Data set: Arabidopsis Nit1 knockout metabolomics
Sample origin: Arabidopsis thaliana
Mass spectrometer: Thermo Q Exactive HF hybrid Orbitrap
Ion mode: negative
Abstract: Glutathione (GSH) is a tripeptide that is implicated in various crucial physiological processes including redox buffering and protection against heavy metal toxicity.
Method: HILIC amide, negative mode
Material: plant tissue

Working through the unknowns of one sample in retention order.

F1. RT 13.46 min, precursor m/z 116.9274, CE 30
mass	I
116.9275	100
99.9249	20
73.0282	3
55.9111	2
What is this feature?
Likely inorganic or metal-containing ion. A better scan would help confirm this.

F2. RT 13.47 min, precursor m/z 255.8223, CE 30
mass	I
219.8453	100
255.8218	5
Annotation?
Likely inorganic or metal-containing ion. A better scan would help confirm this.

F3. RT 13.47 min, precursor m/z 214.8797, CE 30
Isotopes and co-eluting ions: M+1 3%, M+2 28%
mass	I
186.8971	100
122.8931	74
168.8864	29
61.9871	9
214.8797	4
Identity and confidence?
Likely inorganic or metal-containing ion.
